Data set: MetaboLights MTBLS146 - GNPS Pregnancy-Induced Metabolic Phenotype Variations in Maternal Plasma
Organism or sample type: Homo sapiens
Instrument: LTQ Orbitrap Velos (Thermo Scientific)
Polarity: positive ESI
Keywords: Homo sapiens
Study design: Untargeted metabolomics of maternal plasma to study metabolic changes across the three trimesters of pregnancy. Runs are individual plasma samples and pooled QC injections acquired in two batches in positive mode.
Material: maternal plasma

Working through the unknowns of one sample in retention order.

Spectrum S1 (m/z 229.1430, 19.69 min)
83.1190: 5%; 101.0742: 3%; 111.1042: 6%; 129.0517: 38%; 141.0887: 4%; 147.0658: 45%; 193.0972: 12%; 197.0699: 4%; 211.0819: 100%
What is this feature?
Ion formula C12H21O4+; adduct and structure open. A better scan would help confirm this. Much of the strong signal is not assigned to this ion.

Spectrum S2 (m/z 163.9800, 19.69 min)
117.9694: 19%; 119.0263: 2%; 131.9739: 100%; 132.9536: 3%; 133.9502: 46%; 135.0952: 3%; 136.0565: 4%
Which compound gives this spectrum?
Likely inorganic or metal-containing ion. A better scan would help confirm this.

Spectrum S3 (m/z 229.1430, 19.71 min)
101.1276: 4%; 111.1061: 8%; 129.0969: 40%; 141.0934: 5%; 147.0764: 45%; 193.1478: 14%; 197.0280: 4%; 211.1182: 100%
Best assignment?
Best ion formula, uncertain: C12H21O4+. A better scan would help confirm this. Much of the strong signal is not assigned to this ion.

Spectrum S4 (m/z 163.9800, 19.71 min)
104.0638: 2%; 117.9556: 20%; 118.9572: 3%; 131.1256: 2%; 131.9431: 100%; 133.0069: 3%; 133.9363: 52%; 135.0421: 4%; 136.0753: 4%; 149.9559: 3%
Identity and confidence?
Likely inorganic or metal-containing ion. A better scan would help confirm this.

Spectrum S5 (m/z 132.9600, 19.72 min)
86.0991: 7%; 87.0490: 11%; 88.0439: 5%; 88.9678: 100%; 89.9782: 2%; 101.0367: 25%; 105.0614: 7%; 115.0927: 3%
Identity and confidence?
Likely inorganic or metal-containing ion. A better scan would help confirm this.

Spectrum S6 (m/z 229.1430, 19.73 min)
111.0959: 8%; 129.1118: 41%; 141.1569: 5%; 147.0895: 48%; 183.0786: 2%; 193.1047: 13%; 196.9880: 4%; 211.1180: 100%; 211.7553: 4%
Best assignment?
Best ion formula, uncertain: C12H21O4+. A better scan would help confirm this. Much of the strong signal is not assigned to this ion.

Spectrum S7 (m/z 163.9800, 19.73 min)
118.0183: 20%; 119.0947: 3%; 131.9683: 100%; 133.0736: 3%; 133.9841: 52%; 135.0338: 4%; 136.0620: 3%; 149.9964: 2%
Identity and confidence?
Likely inorganic or metal-containing ion. A better scan would help confirm this.

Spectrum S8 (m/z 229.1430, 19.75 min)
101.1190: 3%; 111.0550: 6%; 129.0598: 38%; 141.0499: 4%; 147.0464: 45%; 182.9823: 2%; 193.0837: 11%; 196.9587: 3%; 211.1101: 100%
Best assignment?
Best ion formula, uncertain: C12H21O4+. A better scan would help confirm this. Much of the strong signal is not assigned to this ion.
